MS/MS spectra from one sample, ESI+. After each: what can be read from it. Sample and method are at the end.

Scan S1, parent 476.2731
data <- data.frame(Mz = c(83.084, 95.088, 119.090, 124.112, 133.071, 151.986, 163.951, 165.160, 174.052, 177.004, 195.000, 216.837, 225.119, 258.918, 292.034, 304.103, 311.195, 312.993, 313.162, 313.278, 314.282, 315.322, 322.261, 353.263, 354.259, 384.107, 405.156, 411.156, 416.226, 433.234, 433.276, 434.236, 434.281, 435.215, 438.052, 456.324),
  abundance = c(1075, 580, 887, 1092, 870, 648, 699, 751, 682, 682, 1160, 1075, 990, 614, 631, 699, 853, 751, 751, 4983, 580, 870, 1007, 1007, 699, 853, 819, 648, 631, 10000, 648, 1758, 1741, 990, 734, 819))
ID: A weak lead: LPE 16:0, C21H44NO7P, [M+Na]+. It comes off at 6.7 min.

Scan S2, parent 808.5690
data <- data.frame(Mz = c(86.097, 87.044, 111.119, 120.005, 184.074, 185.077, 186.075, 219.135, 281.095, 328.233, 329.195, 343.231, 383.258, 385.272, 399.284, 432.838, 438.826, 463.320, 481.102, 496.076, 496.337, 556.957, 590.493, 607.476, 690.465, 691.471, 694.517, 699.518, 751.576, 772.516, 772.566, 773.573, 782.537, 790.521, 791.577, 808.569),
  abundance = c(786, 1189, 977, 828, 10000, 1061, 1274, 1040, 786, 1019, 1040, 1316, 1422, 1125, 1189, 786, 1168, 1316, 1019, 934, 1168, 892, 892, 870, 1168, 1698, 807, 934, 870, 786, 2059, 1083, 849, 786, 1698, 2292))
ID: Ion C42H83NO11P+, likely [M+H]+ of C42H82NO11P; structure open. It comes off at 7.8 min.
Possible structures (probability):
  CCCCCCCCCCCCCCCC(=O)OCC(COP(=O)([O-])OCC[N+](C)(C)C)OC(=O)CCCCCCCC1OOC(CCCCCCCC)O1 as [M+H]+: 45%
  CCCCCCCCCCCCCCCC(=O)OCC(COP(=O)(O)OCC[N+](C)(C)C)OC(=O)CCCCCCCC1OOOC1CCCCCCCC as [M]+: 9%
  other: 46%
Assigned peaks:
  86.097: C5H12N+
  87.044: C4H7O2+
  184.074: C5H15NO4P+
  186.075: C8H12NO4+
  329.195: C17H29O6+
  463.320: C24H48O6P+
  496.337: C24H51NO7P+
  590.493: C33H69NO5P+
  691.471: C40H68O7P+
  694.517: C40H73NO6P+
  699.518: C36H76O10P+
  808.569: precursor

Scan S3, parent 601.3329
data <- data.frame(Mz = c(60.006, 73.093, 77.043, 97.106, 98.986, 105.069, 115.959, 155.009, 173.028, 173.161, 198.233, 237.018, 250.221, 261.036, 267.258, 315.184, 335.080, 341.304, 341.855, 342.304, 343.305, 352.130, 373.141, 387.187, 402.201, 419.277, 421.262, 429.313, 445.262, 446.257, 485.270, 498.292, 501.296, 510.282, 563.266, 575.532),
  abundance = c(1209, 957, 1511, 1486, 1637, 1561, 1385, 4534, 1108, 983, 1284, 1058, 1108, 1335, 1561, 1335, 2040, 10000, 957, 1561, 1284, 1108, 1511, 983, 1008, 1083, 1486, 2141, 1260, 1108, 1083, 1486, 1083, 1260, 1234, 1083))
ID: A weak lead: LPI 18:0, C27H53O12P, [M+H]+. It comes off at 7.0 min.
Assigned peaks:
  105.069: C8H9+
  155.009: C3H8O5P+
  173.028: C3H9O8+
  261.036: C6H14O9P+
  341.304: C21H41O3+
  419.277: C25H39O5+
  421.262: C24H37O6+
  429.313: C24H46O4P+
  485.270: C25H42O7P+
  501.296: C26H46O7P+

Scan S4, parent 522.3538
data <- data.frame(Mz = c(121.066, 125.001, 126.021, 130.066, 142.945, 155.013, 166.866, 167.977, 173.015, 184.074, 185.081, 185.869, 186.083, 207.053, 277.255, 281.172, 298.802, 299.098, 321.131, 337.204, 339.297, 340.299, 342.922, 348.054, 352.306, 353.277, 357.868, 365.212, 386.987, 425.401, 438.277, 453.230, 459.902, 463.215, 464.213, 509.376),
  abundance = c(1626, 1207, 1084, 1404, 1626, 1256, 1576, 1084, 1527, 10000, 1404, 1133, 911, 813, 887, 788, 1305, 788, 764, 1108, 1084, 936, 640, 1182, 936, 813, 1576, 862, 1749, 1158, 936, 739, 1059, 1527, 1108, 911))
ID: Best ion formula, uncertain: C26H53NO7P+. It comes off at 6.8 min.
Assigned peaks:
  121.066: C8H9O+
  130.066: C9H8N+
  184.074: C5H15NO4P+
  185.081: C9H13O4+
  340.299: C24H38N+
  438.277: C24H41NO4P+ loss of C2H12O3

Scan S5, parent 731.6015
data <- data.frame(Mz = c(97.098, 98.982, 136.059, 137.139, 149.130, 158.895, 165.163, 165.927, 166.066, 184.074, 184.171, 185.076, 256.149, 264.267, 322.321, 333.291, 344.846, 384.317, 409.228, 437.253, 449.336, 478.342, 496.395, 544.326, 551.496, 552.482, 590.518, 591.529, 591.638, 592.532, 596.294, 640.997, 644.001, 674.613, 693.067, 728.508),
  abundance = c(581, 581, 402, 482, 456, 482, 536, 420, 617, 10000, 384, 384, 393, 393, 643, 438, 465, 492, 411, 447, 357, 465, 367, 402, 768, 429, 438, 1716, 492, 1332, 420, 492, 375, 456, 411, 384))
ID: Best ion formula, uncertain: C41H84N2O6P+. It comes off at 8.0 min.
Assigned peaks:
  165.163: C12H21+
  166.066: C12H8N+

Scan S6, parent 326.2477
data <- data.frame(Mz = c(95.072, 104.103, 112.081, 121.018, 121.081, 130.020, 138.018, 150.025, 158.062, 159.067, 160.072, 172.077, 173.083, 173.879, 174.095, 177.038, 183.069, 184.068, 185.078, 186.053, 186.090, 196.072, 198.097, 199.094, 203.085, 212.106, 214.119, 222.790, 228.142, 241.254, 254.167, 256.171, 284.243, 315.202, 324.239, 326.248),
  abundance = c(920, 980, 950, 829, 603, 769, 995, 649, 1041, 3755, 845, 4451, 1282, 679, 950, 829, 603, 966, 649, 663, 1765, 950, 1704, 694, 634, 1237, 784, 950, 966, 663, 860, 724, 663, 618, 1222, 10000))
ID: Composition C22H32NO+; not identified further. It comes off at 7.3 min.

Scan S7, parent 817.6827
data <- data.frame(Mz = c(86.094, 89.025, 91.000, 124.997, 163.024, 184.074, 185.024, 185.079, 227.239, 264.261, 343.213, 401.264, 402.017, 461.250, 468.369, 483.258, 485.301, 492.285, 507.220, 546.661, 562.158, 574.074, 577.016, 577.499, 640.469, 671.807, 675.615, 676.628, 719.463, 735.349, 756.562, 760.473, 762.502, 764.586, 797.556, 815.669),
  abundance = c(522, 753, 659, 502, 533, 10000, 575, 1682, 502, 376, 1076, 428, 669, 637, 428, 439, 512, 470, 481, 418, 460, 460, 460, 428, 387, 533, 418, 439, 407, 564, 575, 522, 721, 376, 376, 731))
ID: Ion C46H94N2O7P+, likely [M+NH4]+ of C46H90NO7P; structure open. It comes off at 8.0 min.
Assigned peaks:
  124.997: C4HN2O3+
  227.239: C15H31O+
  577.499: C33H70O5P+

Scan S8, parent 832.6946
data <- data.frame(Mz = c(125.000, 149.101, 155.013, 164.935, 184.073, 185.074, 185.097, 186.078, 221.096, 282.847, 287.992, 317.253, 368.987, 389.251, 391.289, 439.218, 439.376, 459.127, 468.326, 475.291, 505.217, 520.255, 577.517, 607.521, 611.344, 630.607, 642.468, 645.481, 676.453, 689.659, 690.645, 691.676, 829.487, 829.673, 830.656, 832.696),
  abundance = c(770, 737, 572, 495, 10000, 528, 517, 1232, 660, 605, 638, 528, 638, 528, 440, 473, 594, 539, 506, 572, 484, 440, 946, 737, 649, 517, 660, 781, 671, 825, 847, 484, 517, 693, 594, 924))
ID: Best ion formula, uncertain: C47H96N2O7P+. What was isolated is the M+1 isotope of that ion. It comes off at 8.2 min.

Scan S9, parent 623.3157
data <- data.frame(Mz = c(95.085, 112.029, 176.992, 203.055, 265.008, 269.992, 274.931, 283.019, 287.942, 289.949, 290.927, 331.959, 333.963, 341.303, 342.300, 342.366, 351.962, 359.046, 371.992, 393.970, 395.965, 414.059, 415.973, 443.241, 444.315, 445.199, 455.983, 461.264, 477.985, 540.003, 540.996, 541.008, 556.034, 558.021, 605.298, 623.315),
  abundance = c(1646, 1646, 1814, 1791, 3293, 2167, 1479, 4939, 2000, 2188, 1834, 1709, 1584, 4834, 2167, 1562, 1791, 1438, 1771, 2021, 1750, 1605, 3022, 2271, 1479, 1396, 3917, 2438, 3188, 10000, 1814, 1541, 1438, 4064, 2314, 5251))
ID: Composition C27H53NaO12P+; not identified further. This scan alone may not settle the call. It comes off at 7.1 min.

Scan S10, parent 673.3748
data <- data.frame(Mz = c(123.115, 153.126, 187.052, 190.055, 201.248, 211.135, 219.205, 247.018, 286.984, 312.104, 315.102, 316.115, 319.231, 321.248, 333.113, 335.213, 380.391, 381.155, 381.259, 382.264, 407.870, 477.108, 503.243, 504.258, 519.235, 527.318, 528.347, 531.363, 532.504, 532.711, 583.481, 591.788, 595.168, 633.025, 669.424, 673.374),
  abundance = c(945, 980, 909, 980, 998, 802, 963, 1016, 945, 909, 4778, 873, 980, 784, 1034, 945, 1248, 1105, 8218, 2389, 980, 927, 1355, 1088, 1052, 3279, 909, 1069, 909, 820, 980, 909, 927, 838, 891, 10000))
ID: [M+Na]+ of C32H58O13; a weak lead is Rha-Rha-C10-C10, CCCCCCCC(CC(=O)O)OC(=O)CC(CCCCCCC)OC1OC(C)C(O)C(O)C1OC1OC(C)C(O)C(O)C1O or something close to it. This scan alone may not settle the call. It comes off at 6.9 min.
Possible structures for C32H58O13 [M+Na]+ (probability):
  Rha-Rha-C10-C10, CCCCCCCC(CC(=O)O)OC(=O)CC(CCCCCCC)OC1OC(C)C(O)C(O)C1OC1OC(C)C(O)C(O)C1O: 55%
  CCCCCCCC(CC(=O)O)OC(=O)CC(CCCCCCC)OC1OC(C)C(O)C(OC2OC(C)C(O)C(O)C2O)C1O: 4%
  CCCCCCCC(CC(=O)O)OC(=O)CC(CCCCCCC)OC1(OC2OC(C)C(O)C(O)C2O)COC(C)C(O)C1O: 4%
  CCCCCC(C)C(CC(=O)O)OC(=O)CC(OC1OC(C)C(O)C(O)C1OC1OC(C)C(O)C(O)C1O)C(C)CCCCC: 3%
  other: 34%
Assigned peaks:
  153.126: C8H18NaO+
  211.135: C12H19O3+
  381.155: C17H26NaO8+
  381.259: C20H38NaO5+
  503.243: C22H40NaO11+
  527.318: C26H48NaO9+
  531.363: C30H52NaO6+
  673.374: precursor

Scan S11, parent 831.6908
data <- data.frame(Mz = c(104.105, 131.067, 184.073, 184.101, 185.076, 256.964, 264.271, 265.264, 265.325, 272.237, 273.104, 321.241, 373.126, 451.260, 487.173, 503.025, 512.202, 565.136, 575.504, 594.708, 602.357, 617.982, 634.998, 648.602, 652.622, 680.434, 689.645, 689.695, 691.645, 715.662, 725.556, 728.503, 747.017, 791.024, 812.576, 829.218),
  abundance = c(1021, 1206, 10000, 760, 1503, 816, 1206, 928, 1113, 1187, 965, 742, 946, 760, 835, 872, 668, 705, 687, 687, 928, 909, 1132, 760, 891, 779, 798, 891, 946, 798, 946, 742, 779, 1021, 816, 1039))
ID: Best ion formula, uncertain: C47H96N2O7P+. It comes off at 7.7 min.
Assigned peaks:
  184.073: C5H15NO4P+
  264.271: C18H34N+
  265.264: C17H33N2+
  272.237: C19H30N+
  648.602: C38H83NO4P+
  652.622: C41H82NO4+
  689.695: C45H89N2O2+
  691.645: C40H88N2O4P+

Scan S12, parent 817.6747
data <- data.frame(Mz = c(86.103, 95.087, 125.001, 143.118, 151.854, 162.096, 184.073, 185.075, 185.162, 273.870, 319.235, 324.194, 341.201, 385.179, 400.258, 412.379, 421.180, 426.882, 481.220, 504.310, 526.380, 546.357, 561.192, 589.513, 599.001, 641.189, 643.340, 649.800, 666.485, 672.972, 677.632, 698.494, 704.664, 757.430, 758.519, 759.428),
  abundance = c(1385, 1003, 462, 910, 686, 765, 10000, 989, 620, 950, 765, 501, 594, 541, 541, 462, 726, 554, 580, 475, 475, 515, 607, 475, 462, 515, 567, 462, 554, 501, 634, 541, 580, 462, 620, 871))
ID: Best ion formula, uncertain: C46H94N2O7P+. This scan alone may not settle the call. It comes off at 7.4 min.
Assigned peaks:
  125.001: C2H6O4P+
  143.118: C7H15N2O+
  184.073: C5H15NO4P+
  412.379: C25H50NO3+
  704.664: C42H91NO4P+

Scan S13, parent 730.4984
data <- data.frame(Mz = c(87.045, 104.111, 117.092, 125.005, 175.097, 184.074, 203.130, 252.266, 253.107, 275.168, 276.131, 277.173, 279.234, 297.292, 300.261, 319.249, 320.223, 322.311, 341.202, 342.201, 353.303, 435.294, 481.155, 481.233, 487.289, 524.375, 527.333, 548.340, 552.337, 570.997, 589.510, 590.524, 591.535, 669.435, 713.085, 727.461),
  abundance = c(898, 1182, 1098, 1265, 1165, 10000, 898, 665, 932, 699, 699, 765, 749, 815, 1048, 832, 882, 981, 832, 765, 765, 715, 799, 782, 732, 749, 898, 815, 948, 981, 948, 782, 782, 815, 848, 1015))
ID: A weak lead: PS O-33:3, C39H72NO9P, [M+H]+. It comes off at 7.4 min.
Assigned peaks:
  87.045: C4H7O2+
  117.092: C6H13O2+
  175.097: C8H15O4+
  184.074: C5H15NO4P+
  253.107: C13H17O5+
  279.234: C18H31O2+
  319.249: C17H35O5+
  320.223: C19H30NO3+
  322.311: C21H40NO+
  353.303: C22H41O3+
  527.333: C25H52O9P+
  591.535: C38H71O4+

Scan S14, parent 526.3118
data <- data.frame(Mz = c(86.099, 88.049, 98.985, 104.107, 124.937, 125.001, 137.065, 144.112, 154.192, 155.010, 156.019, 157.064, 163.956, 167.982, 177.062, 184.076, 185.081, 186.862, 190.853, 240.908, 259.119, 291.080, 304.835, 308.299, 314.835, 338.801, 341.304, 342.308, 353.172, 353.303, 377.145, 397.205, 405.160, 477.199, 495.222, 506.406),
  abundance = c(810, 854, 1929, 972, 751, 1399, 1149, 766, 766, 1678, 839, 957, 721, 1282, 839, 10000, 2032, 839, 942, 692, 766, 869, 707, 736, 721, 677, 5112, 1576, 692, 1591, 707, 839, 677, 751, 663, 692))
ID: A weak lead: LPS 18:0, C24H48NO9P, [M+H]+. This scan alone may not settle the call. It comes off at 7.3 min.
Assigned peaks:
  98.985: H4O4P+
  104.107: C5H14NO+
  155.010: C3H8O5P+
  157.064: C11H9O+
  184.076: C12H10NO+
  259.119: C12H19O6+
  341.304: C21H41O3+
  353.172: C15H30O7P+
  353.303: C22H41O3+

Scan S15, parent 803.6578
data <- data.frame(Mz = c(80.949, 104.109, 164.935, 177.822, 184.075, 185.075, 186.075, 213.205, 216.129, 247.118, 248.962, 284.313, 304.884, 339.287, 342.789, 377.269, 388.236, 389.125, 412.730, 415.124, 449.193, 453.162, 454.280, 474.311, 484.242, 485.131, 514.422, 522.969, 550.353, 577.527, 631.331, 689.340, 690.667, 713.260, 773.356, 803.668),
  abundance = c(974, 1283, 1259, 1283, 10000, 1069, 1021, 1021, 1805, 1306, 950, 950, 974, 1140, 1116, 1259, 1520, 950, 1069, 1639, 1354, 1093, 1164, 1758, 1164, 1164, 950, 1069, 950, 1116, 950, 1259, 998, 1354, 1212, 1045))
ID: Best ion formula, uncertain: C45H92N2O7P+. This scan alone may not settle the call. It comes off at 7.9 min.

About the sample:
Source given for the study: Homo sapiens
Acquired on: maXis
Study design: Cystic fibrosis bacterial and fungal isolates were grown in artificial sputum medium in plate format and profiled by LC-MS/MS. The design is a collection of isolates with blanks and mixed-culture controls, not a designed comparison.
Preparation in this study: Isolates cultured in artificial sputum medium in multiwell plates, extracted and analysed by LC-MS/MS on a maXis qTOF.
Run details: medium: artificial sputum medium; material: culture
Study: CF Strains ASM Media
